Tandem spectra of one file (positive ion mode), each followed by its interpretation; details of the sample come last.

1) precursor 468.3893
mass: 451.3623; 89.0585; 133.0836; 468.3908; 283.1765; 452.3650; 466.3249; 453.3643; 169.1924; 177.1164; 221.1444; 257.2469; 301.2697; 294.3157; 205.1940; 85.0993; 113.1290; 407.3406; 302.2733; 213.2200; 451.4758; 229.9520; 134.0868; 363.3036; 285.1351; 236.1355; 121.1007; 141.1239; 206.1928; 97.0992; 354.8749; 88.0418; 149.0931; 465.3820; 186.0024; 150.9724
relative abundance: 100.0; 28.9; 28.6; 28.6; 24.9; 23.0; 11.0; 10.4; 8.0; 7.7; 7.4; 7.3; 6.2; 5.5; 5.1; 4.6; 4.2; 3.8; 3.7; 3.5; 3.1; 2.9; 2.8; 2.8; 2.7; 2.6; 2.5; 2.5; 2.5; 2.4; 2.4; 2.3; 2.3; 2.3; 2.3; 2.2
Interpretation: Ion formula probably C24H54NO7+. A better scan would help confirm this. Estimated probability 0.74. Observed at 400 s.
Peak formulas, by exact mass: 85.0993: C6H13+; 205.1940: C15H25+; 257.2469: C16H33O2+; 451.3623: C24H51O7+ loss of NH3; 468.3908: C24H54NO7+ precursor
Ranked candidates for C24H50O7 [M+NH4]+: Hexaethylene glycol monododecyl ether, CCCCCCCCCCCCOCCOCCOCCOCCOCCOCCO (0.27); not listed (0.73)

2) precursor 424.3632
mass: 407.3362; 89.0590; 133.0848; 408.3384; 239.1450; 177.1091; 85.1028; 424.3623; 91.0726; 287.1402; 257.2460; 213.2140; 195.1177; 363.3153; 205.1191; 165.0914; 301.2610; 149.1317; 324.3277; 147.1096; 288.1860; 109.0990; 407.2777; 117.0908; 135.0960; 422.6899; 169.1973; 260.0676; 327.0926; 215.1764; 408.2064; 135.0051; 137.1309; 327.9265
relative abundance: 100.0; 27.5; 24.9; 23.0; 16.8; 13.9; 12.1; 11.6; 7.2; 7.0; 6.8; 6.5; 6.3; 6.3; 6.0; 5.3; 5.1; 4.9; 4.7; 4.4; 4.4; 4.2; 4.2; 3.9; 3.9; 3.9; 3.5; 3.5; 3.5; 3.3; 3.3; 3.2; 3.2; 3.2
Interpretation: Ion formula probably C22H50NO6+. This ion alone may not settle the call. Estimated probability 0.83. Observed at 401 s.
Peak formulas, by exact mass: 149.1317: C11H17+; 407.3362: C22H47O6+ loss of NH3; 424.3623: C22H50NO6+ precursor

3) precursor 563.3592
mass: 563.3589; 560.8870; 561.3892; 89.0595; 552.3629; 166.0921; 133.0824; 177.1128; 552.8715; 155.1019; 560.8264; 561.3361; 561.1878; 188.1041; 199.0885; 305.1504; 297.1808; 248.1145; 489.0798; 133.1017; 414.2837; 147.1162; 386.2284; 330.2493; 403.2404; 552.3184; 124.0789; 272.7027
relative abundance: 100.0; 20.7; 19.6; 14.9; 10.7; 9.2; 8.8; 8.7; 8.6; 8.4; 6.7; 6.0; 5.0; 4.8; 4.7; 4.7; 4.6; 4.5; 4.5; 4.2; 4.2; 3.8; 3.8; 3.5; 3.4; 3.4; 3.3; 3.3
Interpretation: By mass alone: 147.1162 C11H15+, 89.0595 C4H9O2+. Commonly read as 89.0595 (polyethylene glycol unit), though other structures fit. No formula scored well. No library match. Observed at 406 s.

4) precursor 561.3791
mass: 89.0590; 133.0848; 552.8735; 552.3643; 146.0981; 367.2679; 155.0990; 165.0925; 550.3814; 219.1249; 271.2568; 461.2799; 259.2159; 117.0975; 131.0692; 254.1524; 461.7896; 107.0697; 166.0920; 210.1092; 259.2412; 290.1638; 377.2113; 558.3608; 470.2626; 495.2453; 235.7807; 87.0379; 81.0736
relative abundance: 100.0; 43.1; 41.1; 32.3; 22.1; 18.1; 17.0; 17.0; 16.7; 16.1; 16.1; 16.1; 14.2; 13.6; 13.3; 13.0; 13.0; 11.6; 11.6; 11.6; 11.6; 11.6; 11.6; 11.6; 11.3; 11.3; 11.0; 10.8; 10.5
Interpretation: By mass alone: 107.0697 C4H11O3+, 89.0590 C4H9O2+. Commonly read as 89.0590 (polyethylene glycol unit), though other structures fit. No formula scored well. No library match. Observed at 404 s.

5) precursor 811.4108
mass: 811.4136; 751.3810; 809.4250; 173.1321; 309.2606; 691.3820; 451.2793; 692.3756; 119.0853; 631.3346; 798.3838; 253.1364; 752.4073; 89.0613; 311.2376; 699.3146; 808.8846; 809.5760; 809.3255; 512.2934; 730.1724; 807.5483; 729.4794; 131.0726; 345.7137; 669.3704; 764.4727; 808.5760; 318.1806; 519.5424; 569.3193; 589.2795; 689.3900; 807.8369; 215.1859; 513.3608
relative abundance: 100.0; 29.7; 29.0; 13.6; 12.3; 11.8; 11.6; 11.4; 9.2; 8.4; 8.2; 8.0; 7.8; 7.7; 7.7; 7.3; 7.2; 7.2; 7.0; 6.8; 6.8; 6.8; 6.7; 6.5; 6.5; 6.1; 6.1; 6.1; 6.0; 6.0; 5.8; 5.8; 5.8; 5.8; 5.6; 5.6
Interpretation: Precursor loses C2H4O2 to 751.3810. By mass alone: 173.1321 C13H17+, 119.0853 C9H11+. No formula scored well. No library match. Observed at 403 s.

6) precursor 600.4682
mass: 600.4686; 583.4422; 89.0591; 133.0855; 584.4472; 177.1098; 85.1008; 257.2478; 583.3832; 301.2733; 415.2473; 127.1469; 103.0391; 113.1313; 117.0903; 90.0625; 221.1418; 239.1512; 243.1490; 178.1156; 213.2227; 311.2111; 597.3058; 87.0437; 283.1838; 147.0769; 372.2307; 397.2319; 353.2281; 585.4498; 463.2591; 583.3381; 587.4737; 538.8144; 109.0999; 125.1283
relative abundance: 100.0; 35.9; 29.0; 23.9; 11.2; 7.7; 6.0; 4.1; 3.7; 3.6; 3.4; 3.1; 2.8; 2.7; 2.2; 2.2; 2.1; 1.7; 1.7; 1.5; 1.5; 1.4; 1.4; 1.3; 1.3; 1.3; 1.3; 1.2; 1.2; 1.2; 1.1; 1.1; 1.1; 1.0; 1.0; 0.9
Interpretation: Tentatively Polidocanol, CCCCCCCCCCCCOCCOCCOCCOCCOCCOCCOCCOCCOCCO or a related isomer (C30H62O10, [M+NH4]+). Likely class: Organooxygen compounds. Estimated probability 0.54. Observed at 397 s.
Peak formulas, by exact mass: 85.1008: C6H13+; 89.0591: C4H9O2+; 103.0391: C4H7O3+; 113.1313: C8H17+; 117.0903: C6H13O2+; 127.1469: C9H19+; 133.0855: C6H13O3+; 177.1098: C8H17O4+; 301.2733: C18H37O3+; 600.4686: C30H66NO10+ precursor
Ranked candidates for C30H62O10 [M+NH4]+: Polidocanol, CCCCCCCCCCCCOCCOCCOCCOCCOCCOCCOCCOCCOCCO (0.54); not listed (0.46)

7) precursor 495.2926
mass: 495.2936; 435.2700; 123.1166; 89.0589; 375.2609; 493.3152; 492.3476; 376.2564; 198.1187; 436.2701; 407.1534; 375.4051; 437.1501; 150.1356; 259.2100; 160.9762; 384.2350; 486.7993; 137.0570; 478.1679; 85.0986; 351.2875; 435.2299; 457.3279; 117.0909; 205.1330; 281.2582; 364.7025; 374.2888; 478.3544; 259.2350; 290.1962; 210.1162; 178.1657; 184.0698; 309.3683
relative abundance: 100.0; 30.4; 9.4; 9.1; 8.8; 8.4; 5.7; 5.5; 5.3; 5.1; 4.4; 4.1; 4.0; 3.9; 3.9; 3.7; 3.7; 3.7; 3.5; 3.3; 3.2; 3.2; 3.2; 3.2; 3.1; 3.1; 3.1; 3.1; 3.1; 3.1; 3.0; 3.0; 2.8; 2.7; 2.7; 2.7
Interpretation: Precursor loses C2H4O2 to 435.2700. By mass alone: 123.1166 C9H15+, 117.0909 C6H13O2+, 89.0589 C4H9O2+. Commonly read as 89.0589 (polyethylene glycol unit), though other structures fit. No formula scored well. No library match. Observed at 402 s.

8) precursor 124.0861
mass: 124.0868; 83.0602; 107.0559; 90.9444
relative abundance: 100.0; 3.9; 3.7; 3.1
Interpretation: Composition C6H10N3+; not identified further. Observed at 403 s.

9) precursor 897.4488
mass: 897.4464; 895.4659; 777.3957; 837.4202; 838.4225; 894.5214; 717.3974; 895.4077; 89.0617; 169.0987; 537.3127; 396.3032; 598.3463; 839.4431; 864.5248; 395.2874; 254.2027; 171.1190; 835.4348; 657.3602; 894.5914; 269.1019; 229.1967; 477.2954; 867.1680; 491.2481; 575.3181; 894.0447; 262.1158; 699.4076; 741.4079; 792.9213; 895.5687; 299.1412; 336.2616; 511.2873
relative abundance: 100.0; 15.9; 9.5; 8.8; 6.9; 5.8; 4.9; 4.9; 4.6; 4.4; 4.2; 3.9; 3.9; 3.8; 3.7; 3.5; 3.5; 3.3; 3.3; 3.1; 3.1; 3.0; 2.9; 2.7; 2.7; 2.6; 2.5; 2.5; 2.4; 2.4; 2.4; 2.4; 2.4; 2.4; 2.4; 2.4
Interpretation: Ion formula probably C43H70NaO18+. A better scan would help confirm this. Estimated probability 0.79. Observed at 404 s.
Peak formulas, by exact mass: 254.2027: C19H26+•; 262.1158: C13H19NaO4+•; 269.1019: C13H17O6+; 299.1412: C22H19O+; 395.2874: C25H40NaO2+; 537.3127: C31H46NaO6+; 598.3463: C33H51NaO8+•; 741.4079: C40H62NaO11+ loss of C3H8O7; 835.4348: C42H68NaO15+ loss of CH2O3; 897.4464: C43H70NaO18+ precursor

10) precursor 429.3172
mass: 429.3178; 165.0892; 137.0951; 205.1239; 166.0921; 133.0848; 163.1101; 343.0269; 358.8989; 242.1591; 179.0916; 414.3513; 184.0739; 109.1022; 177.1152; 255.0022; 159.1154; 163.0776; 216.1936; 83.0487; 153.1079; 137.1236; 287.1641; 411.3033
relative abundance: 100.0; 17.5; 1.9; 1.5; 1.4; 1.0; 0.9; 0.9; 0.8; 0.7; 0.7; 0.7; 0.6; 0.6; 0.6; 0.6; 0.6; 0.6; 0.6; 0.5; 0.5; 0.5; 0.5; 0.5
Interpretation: Ion formula probably C24H45O6+. A better scan would help confirm this. Estimated probability 0.78. Observed at 401 s.
Peak formulas, by exact mass: 137.0951: C9H13O+; 163.1101: C11H15O+; 165.0892: C10H13O2+; 429.3178: C24H45O6+ precursor

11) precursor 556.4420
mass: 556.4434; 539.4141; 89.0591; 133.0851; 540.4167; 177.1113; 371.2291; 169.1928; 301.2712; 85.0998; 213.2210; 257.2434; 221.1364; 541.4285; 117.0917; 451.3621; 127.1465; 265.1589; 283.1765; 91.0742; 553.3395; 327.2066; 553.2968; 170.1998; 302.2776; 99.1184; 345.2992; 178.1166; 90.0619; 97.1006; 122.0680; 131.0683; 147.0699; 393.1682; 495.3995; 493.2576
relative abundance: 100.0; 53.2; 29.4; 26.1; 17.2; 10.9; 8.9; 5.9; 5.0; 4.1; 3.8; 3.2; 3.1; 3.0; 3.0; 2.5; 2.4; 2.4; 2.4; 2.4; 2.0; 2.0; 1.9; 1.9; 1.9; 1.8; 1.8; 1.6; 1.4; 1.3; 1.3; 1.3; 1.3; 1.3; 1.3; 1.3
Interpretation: Precursor loses NH3 to 539.4141. By mass alone: 169.1928 C12H25+, 89.0591 C4H9O2+, 85.0998 C6H13+. Commonly read as 89.0591 (polyethylene glycol unit), though other structures fit. No formula scored well. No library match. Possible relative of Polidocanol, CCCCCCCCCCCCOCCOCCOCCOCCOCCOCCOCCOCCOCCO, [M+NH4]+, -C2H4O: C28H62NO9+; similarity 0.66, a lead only. Observed at 397 s.

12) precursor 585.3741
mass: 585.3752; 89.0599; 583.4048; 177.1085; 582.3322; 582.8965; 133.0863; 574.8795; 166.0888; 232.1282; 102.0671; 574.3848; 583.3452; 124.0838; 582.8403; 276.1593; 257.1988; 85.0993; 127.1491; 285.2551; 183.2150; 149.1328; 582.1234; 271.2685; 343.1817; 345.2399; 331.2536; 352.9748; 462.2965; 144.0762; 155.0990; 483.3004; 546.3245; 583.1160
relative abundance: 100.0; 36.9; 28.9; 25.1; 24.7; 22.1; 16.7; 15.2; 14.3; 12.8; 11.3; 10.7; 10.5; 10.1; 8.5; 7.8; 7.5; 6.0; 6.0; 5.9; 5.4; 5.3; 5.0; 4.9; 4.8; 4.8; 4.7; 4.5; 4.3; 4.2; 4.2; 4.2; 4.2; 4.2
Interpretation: By mass alone: 89.0599 C4H9O2+, 85.0993 C6H13+. Commonly read as 89.0599 (polyethylene glycol unit), though other structures fit. No formula scored well. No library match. Observed at 404 s.

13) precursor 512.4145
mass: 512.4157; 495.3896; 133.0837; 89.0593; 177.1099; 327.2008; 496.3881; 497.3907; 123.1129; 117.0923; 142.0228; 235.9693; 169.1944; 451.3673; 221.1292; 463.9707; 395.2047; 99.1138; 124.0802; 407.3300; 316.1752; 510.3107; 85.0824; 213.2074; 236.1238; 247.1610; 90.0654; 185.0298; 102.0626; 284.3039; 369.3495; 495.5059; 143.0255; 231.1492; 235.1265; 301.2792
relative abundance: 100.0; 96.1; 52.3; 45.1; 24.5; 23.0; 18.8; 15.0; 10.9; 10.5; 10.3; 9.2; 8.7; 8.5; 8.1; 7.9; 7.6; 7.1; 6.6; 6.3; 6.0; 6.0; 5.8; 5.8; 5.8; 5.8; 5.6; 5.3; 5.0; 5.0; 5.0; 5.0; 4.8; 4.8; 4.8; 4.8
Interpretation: Ion formula probably C26H58NO8+. A better scan would help confirm this. Observed at 400 s.

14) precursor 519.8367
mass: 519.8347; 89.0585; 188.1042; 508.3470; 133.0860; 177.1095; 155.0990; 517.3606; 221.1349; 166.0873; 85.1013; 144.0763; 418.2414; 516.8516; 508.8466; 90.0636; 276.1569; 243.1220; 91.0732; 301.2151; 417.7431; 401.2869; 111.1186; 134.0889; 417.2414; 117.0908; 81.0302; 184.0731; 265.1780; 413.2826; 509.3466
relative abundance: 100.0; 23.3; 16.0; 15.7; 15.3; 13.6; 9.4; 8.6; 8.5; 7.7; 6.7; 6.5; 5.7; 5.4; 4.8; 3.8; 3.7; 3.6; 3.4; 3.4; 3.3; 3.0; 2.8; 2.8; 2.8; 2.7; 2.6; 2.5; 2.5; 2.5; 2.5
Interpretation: By mass alone: 117.0908 C6H13O2+, 89.0585 C4H9O2+, 85.1013 C6H13+. Commonly read as 89.0585 (polyethylene glycol unit), though other structures fit. No formula scored well. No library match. Observed at 406 s.

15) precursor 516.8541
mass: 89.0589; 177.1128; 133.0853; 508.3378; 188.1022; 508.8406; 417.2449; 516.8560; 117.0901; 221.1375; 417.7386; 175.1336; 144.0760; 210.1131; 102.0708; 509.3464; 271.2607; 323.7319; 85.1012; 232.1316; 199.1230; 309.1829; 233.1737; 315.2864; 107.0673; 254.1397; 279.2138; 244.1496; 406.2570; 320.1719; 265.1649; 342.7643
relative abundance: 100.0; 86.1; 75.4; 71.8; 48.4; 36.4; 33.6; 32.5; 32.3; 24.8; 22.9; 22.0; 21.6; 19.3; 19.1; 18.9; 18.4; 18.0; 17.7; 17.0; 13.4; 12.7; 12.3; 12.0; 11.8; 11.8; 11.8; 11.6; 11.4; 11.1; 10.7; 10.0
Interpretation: By mass alone: 89.0589 C4H9O2+, 85.1012 C6H13+. Commonly read as 89.0589 (polyethylene glycol unit), though other structures fit. No formula scored well. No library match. Observed at 406 s.

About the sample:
Species: Homo sapiens
Mass spectrometer: maXis
Study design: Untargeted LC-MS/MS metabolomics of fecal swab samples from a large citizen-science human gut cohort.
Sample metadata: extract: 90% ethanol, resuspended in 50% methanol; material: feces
Data set: AmericanGut3K dataset
